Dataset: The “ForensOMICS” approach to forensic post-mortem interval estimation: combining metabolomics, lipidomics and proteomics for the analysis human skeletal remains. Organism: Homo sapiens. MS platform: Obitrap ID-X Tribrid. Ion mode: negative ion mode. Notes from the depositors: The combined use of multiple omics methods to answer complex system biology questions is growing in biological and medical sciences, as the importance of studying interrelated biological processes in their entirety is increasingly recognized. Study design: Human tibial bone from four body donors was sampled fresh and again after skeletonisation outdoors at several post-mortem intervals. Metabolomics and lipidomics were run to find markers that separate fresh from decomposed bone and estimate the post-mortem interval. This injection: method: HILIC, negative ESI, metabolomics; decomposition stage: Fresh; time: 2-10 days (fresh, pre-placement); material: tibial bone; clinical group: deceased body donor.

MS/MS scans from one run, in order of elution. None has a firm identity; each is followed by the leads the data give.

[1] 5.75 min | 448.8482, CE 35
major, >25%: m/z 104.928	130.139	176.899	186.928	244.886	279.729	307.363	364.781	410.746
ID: Likely inorganic or metal-containing ion. The spectrum may be mixed.

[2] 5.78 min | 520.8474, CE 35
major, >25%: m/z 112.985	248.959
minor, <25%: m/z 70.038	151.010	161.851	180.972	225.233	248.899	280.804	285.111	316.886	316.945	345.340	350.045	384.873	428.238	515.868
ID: Likely inorganic or metal-containing ion. The spectrum may be mixed.

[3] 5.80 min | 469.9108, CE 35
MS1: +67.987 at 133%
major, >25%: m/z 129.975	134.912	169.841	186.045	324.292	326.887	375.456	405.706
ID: Likely inorganic or metal-containing ion.

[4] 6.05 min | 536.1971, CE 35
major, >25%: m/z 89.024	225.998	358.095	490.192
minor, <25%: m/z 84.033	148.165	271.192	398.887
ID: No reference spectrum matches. Ranked ion formulas (unconfirmed): C22H34NO14-, score 0.85. Assuming C22H34NO14-: peaks explained: 490.192 C21H32NO12-, 358.095 C11H20NO12-, 271.192 C15H27O4-, 89.024 C3H5O3-. Losses from the precursor: CH2O2 to 490.192. The spectrum may be mixed.

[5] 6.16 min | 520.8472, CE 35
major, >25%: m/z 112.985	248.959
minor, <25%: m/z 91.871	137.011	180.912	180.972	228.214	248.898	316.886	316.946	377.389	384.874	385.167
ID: Likely inorganic or metal-containing ion. The spectrum may be mixed.

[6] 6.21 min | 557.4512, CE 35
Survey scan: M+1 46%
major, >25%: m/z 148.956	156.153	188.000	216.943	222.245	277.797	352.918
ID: The ion is C36H61O4-. This scan alone may not settle the call. Much of the strong signal is not assigned to this ion.

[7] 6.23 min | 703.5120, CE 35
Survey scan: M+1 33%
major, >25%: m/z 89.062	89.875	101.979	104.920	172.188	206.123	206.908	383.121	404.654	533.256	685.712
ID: The ion is C40H72NaO8-. Another ion of the same compound would help confirm this. Much of the strong signal is not assigned to this ion.

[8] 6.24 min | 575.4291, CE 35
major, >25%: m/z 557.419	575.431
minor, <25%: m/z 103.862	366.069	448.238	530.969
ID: Best ion formula, uncertain: C35H59O6-.
Peaks:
m/z 575.431 C35H59O6- precursor
m/z 557.419 C35H57O5-

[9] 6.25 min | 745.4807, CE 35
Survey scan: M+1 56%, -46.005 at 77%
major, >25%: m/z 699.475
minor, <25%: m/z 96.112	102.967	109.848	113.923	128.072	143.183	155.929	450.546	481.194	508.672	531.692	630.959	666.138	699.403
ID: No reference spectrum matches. No formula scored well. Losses from the precursor: CH2O2 to 699.475.

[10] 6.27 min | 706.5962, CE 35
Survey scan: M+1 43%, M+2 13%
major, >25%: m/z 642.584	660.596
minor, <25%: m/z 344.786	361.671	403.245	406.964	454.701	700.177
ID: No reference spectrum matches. Ranked ion formulas (unconfirmed): C43H80NO6-, score 0.15. Losses from the precursor: CH2O2 + H2O to 642.584.

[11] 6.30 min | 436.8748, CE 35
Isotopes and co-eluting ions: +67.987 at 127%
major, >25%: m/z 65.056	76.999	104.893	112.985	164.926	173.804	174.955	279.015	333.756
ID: Likely inorganic or metal-containing ion.

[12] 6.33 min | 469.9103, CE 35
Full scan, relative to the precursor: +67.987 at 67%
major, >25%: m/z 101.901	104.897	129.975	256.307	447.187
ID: Likely inorganic or metal-containing ion.

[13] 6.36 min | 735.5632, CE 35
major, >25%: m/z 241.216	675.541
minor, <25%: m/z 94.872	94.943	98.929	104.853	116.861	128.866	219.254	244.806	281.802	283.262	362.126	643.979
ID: A weak lead: PE-Cer 35:0;O2, C37H77N2O6P, [M+CH3COO]-. This scan alone may not settle the call. The spectrum may be mixed.
Peaks:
m/z 675.541 C37H76N2O6P-
m/z 283.262 C18H35O2-
m/z 241.216 C15H29O2-

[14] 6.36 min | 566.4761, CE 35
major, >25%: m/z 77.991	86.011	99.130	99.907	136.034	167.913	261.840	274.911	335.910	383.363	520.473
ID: Best ion formula, uncertain: C34H64NO5-. This scan alone may not settle the call. Much of the strong signal is not assigned to this ion.

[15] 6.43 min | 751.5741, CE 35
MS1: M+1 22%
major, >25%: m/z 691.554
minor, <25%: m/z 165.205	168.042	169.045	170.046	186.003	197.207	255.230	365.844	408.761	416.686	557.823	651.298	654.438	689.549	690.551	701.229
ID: Best ion formula, uncertain: C44H79O9-. This scan alone may not settle the call.
Peaks:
m/z 691.554 C42H75O7-

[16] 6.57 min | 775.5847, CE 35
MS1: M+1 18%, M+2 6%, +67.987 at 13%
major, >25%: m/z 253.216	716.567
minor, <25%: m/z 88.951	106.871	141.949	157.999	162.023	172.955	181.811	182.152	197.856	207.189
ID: Likely the lipid SM 36:2;O2 (C41H81N2O6P, [M+HCOO]-). The selected precursor is its M+2 isotope peak.

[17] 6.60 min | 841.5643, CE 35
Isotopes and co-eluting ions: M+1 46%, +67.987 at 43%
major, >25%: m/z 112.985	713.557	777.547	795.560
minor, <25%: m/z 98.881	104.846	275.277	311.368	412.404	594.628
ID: Best ion formula, uncertain: C43H83N2NaO10P-. Another ion of the same compound would help confirm this.
Peaks:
m/z 795.560 C42H81N2NaO8P-
m/z 311.368 C22H47-
m/z 112.985 C2H2NaO4-

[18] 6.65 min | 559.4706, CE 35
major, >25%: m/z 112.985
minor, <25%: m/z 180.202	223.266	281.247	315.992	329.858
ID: The ion is C36H63O4-. This scan alone may not settle the call. Much of the strong signal is not assigned to this ion. The spectrum may be mixed.

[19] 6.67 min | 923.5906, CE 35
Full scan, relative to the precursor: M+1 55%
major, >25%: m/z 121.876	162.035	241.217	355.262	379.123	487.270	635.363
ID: Best ion formula, uncertain: C47H87O17-.
Peaks:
m/z 635.363 C31H55O13-
m/z 379.123 C15H23O11-
m/z 355.262 C24H35O2-
m/z 241.217 C15H29O2-

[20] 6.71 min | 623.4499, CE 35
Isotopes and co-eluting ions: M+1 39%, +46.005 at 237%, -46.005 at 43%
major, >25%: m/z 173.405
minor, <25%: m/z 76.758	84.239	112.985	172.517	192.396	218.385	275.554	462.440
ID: Best ion formula, uncertain: C34H62F3O6-. Another ion of the same compound would help confirm this. Much of the strong signal is not assigned to this ion.

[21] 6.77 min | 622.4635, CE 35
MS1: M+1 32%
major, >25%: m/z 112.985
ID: Best ion formula, uncertain: C34H65NNaO7-. Another ion of the same compound would help confirm this.
Peaks:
m/z 112.985 C2H2NaO4-

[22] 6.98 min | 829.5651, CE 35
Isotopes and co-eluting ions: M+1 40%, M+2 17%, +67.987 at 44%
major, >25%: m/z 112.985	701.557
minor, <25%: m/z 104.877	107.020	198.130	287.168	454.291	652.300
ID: Best ion formula, uncertain: C42H83N2NaO10P-. Another ion of the same compound would help confirm this.
Peaks:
m/z 112.985 C2H2NaO4-

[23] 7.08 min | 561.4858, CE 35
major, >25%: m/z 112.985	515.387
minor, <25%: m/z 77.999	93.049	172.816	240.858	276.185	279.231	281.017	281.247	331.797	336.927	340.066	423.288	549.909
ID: The ion is C36H65O4-. This scan alone may not settle the call. Much of the strong signal is not assigned to this ion. The spectrum may be mixed.

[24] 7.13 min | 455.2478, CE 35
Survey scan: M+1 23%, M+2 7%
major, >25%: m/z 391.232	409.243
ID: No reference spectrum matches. Ranked ion formulas (unconfirmed): C20H39O11-, score 0.64. Assuming C20H39O11-: peaks explained: 409.243 C19H37O9-, 391.232 C19H35O8-. Losses from the precursor: CH2O2 to 409.243, CH2O2 + H2O to 391.232.

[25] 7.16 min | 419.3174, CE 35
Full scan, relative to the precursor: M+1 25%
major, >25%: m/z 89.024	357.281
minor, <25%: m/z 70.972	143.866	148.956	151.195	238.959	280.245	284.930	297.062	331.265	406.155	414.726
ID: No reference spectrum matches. Ranked ion formulas (unconfirmed): C26H43O4-, score 0.68. Top candidate: [M-H]- of C26H44O4. Assuming C26H43O4-: main product ions: 357.281 C24H37O2-, 331.265 C22H35O2-, 89.024 C3H5O3-.
